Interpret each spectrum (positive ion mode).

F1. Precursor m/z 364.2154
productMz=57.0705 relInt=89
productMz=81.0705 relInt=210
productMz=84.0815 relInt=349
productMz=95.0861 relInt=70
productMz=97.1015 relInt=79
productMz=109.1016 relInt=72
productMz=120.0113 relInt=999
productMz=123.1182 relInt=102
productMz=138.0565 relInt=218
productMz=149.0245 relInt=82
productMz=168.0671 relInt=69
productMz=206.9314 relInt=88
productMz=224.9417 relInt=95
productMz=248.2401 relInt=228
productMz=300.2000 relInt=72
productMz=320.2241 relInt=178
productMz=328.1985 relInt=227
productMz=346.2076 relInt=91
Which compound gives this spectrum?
Precursor loses CO2 to 320.2241. Low-mass fragments fit 109.1016 C8H13+, 97.1015 C7H13+, 95.0861 C7H11+, 84.0815 C5H10N+, 81.0705 C6H9+, 57.0705 C4H9+. Formula candidates: C17H34NO5S+ 0.27. Observed at 4.2 min.

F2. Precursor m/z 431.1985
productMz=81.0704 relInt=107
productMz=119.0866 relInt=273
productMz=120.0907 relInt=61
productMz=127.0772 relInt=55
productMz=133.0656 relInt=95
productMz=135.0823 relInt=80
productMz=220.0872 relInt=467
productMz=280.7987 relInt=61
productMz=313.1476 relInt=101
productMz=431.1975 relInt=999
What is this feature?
Ion formula C27H23N6+; adduct and structure open. This scan alone may not settle the call. Observed at 4.3 min.

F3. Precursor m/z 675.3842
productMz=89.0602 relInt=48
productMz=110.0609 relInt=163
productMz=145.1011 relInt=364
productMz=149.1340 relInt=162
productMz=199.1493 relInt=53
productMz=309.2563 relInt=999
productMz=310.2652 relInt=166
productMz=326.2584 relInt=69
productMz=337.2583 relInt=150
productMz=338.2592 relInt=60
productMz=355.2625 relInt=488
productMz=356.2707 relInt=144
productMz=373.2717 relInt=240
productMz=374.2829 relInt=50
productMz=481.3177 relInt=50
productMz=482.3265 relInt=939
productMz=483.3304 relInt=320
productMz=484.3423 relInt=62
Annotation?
Best ion formula, uncertain: C36H55N2O10+. Another ion of the same compound would help confirm this. Estimated probability 0.74. Observed at 4.4 min.
Assigned peaks: 110.0609 C6H8NO+ | 145.1011 C11H13+ | 309.2563 C23H33+ | 310.2652 C23H34+• | 337.2583 C17H37O6+ | 355.2625 C24H35O2+ | 356.2707 C24H36O2+• | 374.2829 C27H36N+ | 481.3177 C27H45O7+ | 482.3265 C30H44NO4+ | 484.3423 C30H46NO4+

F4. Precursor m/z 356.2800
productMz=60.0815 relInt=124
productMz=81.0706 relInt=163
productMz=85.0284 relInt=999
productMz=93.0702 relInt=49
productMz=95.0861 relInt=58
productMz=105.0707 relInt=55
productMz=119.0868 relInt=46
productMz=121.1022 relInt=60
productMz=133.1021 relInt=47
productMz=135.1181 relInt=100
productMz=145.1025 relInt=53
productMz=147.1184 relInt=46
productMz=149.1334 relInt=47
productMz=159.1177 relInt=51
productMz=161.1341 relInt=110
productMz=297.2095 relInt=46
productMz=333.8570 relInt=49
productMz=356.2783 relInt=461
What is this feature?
Likely the lipid CAR 13:1 (C20H38NO4, [M]+). Estimated probability 0.74. Observed at 4.4 min.
Assigned peaks: 60.0815 C3H10N+ | 81.0706 C6H9+ | 85.0284 C4H5O2+ | 93.0702 C7H9+ | 95.0861 C7H11+ | 105.0707 C8H9+ | 133.1021 C10H13+ | 159.1177 C12H15+ | 356.2783 C20H38NO4+ precursor

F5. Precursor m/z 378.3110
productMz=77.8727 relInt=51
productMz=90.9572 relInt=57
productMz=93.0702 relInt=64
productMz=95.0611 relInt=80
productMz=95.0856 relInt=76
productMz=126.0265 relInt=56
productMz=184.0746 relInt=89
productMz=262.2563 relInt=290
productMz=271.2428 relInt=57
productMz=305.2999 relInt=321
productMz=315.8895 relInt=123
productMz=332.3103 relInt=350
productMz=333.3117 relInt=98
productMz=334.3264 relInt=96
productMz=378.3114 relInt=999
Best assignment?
Low-mass fragments fit 95.0856 C7H11+, 95.0611 C5H7N2+, 93.0702 C7H9+. Observed at 4.4 min.

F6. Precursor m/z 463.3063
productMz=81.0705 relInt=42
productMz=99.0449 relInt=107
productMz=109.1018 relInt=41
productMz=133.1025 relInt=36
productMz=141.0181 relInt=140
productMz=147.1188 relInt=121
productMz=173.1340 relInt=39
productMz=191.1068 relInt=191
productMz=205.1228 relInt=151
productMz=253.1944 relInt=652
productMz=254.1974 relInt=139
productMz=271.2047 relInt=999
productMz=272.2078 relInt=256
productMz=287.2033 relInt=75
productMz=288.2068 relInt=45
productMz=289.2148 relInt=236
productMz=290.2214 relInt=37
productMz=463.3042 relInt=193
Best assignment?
C27H43O6+; most likely C27H42O6 as [M+H]+. No structure assigned. Estimated probability 0.88. Observed at 4.5 min.
Assigned peaks: 81.0705 C6H9+ | 99.0449 C5H7O2+ | 109.1018 C8H13+ | 141.0181 C6H5O4+ | 191.1068 C12H15O2+ | 205.1228 C13H17O2+ | 253.1944 C19H25+ | 271.2047 C19H27O+ | 289.2148 C19H29O2+ | 463.3042 C27H43O6+ precursor

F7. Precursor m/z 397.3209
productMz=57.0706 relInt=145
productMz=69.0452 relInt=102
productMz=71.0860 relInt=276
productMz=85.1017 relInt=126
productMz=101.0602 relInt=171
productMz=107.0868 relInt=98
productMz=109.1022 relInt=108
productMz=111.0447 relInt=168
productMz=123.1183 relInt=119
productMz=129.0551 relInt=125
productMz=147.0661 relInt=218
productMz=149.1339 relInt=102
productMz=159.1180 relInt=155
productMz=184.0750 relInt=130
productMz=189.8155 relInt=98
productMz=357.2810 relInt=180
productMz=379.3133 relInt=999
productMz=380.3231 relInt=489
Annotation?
Low-mass fragments fit 129.0551 C6H9O3+, 111.0447 C6H7O2+, 101.0602 C5H9O2+, 85.1017 C6H13+, 71.0860 C5H11+, 69.0452 C3H5N2+, 57.0706 C4H9+. Observed at 4.5 min.

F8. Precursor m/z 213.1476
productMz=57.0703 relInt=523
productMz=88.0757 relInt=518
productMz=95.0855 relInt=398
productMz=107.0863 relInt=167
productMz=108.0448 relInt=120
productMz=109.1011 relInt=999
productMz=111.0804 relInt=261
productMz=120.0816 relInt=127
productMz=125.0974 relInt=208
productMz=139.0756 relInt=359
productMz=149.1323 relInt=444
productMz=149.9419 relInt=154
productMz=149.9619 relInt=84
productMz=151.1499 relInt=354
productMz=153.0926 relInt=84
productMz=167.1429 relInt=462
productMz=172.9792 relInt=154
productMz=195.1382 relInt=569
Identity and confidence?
Precursor loses H2O to 195.1382, CH2O2 to 167.1429, CH2O2 + H2O to 149.1323. Low-mass fragments fit 149.1323 C11H17+, 109.1011 C8H13+, 107.0863 C8H11+, 95.0855 C7H11+, 57.0703 C4H9+. Observed at 4.5 min.

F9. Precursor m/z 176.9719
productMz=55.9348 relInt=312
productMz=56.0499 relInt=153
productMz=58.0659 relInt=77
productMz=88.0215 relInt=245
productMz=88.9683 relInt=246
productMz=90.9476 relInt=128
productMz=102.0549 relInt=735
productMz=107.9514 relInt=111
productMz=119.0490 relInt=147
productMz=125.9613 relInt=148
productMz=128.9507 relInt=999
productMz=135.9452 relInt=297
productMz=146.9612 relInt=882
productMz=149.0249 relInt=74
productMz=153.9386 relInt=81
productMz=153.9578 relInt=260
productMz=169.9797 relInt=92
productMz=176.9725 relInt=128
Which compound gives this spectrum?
Likely inorganic or metal-containing ion. Estimated probability 0.80. Observed at 4.6 min.

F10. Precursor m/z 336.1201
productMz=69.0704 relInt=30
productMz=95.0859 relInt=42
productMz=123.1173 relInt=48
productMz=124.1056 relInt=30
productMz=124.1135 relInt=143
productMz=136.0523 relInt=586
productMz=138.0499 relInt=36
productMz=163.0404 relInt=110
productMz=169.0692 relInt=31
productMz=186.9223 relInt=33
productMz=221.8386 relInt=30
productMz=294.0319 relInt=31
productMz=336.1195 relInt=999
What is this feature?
[M+Na]+ of C18H19NO4, probably Coumarin 314, CCOC(=O)c1cc2cc3c4c(c2oc1=O)CCCN4CCC3. Another ion of the same compound would help confirm this. Estimated probability 0.89. Observed at 4.6 min.
Assigned peaks: 69.0704 C5H9+ | 95.0859 C7H11+ | 123.1173 C9H15+ | 136.0523 C8H8O2+• | 336.1195 C18H19NNaO4+ precursor

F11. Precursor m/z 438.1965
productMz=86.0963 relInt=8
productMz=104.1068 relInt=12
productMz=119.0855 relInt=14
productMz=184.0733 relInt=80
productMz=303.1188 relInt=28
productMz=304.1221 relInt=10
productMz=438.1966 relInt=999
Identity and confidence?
Low-mass fragments fit 119.0855 C9H11+, 104.1068 C5H14NO+, 86.0963 C5H12N+. Observed at 4.8 min.

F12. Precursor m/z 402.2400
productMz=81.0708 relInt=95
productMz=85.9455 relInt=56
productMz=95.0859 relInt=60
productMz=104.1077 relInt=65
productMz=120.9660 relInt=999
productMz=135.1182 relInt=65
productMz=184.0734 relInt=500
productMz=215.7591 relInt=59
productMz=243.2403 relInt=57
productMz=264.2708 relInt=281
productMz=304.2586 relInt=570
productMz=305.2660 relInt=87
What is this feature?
Ion formula C18H38NNaO5P+; adduct and structure open. Much of the strong signal is not assigned to this ion. Observed at 4.8 min.

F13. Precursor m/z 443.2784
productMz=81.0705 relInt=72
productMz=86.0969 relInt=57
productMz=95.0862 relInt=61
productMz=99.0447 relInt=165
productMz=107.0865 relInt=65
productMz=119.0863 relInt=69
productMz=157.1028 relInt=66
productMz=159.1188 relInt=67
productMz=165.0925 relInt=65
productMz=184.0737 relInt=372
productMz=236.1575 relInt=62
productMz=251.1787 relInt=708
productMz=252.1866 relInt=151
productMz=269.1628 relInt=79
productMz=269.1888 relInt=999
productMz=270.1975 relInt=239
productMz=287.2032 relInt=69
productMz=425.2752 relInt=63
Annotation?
Low-mass fragments fit 119.0863 C9H11+, 107.0865 C8H11+, 99.0447 C5H7O2+, 95.0862 C7H11+, 86.0969 C5H12N+, 81.0705 C6H9+. Observed at 4.9 min.

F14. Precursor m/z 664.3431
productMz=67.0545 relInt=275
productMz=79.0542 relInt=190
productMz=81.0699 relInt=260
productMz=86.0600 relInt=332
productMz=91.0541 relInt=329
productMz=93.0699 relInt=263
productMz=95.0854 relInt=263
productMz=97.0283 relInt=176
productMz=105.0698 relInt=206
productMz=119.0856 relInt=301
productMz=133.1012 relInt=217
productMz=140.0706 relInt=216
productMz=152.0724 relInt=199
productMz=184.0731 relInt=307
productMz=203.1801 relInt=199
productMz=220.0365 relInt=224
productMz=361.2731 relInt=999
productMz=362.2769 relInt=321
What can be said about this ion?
Best ion formula, uncertain: C31H55NO12P+. Estimated probability 0.72. Observed at 4.9 min.
Ranked candidates for C31H54NO12P [M+H]+: CCCCCC=CCC=CCC=CCC=CCCCC(=O)OC(CO)COP(=O)(O)OCCNCC1(O)OCC(O)C(O)C1O (in silico), p=0.08 | CCCCCC=CCC=CCC=CCC=CCCCC(=O)OCC(O)COP(=O)(O)OCCNCC1(O)OCC(O)C(O)C1O (in silico), p=0.03 | not listed, p=0.89
Assigned peaks: 67.0545 C5H7+ | 79.0542 C6H7+ | 81.0699 C6H9+ | 86.0600 C4H8NO+ | 91.0541 C7H7+ | 93.0699 C7H9+ | 95.0854 C7H11+ | 97.0283 C5H5O2+ | 105.0698 C8H9+ | 119.0856 C9H11+ | 133.1012 C10H13+ | 140.0706 C7H10NO2+ | 184.0731 C5H15NO4P+ | 203.1801 C15H23+ | 220.0365 C7H11NO5P+ | 361.2731 C23H37O3+

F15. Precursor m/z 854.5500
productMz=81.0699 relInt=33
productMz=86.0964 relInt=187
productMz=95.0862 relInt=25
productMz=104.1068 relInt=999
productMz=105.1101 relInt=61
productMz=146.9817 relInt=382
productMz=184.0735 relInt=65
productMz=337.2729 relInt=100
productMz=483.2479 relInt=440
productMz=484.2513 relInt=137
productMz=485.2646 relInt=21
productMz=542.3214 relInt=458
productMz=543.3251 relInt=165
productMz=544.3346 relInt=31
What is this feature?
Low-mass fragments fit 104.1068 C5H14NO+, 86.0964 C5H12N+. Observed at 5.0 min.

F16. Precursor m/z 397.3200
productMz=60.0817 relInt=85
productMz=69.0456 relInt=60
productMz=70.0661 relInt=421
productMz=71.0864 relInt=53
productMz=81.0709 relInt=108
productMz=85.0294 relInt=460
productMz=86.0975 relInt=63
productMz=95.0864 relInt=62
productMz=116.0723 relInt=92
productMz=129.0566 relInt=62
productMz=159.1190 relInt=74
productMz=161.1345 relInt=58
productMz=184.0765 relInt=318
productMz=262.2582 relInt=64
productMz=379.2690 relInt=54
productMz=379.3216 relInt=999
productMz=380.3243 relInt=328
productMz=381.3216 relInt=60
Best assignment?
Low-mass fragments fit 95.0864 C7H11+, 71.0864 C5H11+, 70.0661 C4H8N+, 69.0456 C3H5N2+, 60.0817 C3H10N+. Observed at 5.0 min.

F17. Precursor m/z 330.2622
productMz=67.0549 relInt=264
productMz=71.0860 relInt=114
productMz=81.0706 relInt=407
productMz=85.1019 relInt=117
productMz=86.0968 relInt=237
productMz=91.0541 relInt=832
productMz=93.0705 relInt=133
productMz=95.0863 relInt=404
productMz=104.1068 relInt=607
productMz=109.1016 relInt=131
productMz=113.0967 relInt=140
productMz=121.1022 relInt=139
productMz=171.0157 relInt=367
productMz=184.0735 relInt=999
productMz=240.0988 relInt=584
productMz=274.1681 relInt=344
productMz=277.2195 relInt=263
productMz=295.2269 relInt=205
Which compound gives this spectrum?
Low-mass fragments fit 113.0967 C7H13O+, 109.1016 C8H13+, 104.1068 C5H14NO+, 95.0863 C7H11+, 93.0705 C7H9+, 91.0541 C7H7+, 86.0968 C5H12N+, 85.1019 C6H13+, 81.0706 C6H9+, 71.0860 C5H11+, 67.0549 C5H7+. Observed at 5.0 min.

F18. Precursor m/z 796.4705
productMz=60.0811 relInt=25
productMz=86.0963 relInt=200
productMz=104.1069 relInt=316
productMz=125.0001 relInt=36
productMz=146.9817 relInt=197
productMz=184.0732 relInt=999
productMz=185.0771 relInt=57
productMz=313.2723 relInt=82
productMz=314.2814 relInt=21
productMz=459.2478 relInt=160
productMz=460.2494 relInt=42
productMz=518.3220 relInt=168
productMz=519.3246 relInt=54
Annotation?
Low-mass fragments fit 104.1069 C5H14NO+, 86.0963 C5H12N+. Observed at 5.1 min.

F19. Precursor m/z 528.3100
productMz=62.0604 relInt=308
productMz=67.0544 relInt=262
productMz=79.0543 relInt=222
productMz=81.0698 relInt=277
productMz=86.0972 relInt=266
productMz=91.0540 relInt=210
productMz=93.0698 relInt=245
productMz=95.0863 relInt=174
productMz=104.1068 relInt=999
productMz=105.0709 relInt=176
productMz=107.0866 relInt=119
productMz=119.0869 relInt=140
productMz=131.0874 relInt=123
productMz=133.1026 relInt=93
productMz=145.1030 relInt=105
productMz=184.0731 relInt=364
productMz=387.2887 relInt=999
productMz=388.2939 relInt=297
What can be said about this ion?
Best ion formula, uncertain: C27H47NO7P+. Estimated probability 0.65. Observed at 5.1 min.
Assigned peaks: 62.0604 C2H8NO+ | 67.0544 C5H7+ | 79.0543 C6H7+ | 81.0698 C6H9+ | 86.0972 C5H12N+ | 91.0540 C7H7+ | 93.0698 C7H9+ | 95.0863 C7H11+ | 104.1068 C5H14NO+ | 184.0731 C5H15NO4P+ | 387.2887 C25H39O3+

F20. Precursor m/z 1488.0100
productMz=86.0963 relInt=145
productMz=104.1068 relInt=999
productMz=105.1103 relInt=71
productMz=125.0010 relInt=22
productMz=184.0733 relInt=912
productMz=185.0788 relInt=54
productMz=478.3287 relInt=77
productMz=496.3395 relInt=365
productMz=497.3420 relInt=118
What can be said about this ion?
Low-mass fragments fit 104.1068 C5H14NO+, 86.0963 C5H12N+. Observed at 5.1 min.

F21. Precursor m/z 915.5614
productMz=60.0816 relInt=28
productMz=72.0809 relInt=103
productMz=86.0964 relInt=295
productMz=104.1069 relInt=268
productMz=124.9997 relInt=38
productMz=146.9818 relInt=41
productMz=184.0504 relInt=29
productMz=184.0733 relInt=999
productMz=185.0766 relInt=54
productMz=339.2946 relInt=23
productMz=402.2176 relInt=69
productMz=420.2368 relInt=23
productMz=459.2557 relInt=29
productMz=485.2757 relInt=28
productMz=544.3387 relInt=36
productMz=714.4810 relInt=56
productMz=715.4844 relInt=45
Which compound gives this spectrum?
Low-mass fragments fit 104.1069 C5H14NO+, 86.0964 C5H12N+, 72.0809 C4H10N+. Observed at 5.1 min.

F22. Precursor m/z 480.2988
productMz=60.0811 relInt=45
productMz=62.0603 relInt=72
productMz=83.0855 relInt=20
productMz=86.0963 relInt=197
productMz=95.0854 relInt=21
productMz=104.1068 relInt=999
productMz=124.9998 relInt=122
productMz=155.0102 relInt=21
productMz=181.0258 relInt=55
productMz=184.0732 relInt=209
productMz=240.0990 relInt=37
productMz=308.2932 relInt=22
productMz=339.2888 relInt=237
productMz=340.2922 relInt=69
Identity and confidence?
Low-mass fragments fit 104.1068 C5H14NO+, 86.0963 C5H12N+, 62.0603 C2H8NO+. Observed at 5.2 min.

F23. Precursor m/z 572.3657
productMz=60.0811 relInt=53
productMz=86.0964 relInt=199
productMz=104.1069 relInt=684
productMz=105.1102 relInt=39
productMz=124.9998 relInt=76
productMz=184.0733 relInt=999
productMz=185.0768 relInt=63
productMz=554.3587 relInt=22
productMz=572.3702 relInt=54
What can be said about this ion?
Tentatively the lipid LPC 22:4 (C30H54NO7P, [M+H]+). Estimated probability 0.52. Observed at 5.2 min.
Assigned peaks: 60.0811 C3H10N+ | 86.0964 C5H12N+ | 104.1069 C5H14NO+ | 124.9998 C2H6O4P+ | 184.0733 C5H15NO4P+ | 572.3702 C30H55NO7P+ precursor

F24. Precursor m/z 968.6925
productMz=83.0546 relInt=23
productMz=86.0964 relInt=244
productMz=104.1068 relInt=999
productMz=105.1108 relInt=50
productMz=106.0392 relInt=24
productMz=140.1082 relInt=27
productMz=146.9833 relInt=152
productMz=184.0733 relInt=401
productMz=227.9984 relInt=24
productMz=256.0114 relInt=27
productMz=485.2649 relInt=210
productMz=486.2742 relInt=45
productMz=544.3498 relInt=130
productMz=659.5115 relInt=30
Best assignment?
Low-mass fragments fit 104.1068 C5H14NO+, 86.0964 C5H12N+. Observed at 5.2 min.

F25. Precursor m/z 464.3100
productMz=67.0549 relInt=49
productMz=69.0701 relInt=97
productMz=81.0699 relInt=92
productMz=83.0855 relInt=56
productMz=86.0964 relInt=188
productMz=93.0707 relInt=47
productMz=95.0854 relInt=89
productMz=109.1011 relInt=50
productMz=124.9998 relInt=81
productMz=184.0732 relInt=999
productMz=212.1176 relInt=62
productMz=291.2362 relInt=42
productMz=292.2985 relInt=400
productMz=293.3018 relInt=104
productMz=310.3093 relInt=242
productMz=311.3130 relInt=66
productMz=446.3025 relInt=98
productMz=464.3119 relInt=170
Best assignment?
Likely the lipid LPE O-18:2 (C23H46NO6P, [M+H]+). Estimated probability 0.77. Observed at 5.2 min.
Assigned peaks: 67.0549 C5H7+ | 69.0701 C5H9+ | 81.0699 C6H9+ | 83.0855 C6H11+ | 86.0964 C5H12N+ | 93.0707 C7H9+ | 95.0854 C7H11+ | 109.1011 C8H13+ | 124.9998 C2H6O4P+ | 184.0732 C5H15NO4P+ | 292.2985 C20H38N+ | 310.3093 C20H40NO+ | 446.3025 C23H45NO5P+ (loss of H2O) | 464.3119 C23H47NO6P+ precursor

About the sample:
Source: Homo sapiens
Mass spectrometer: Q Exactive
Study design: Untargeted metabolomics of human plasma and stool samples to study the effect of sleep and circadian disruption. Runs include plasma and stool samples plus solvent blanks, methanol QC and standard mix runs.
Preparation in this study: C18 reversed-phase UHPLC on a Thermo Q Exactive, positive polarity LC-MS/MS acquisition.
Material: blood plasma
Method: C18 RP-UHPLC, positive mode, Q Exactive
Study: ONR HumanStudy
Repository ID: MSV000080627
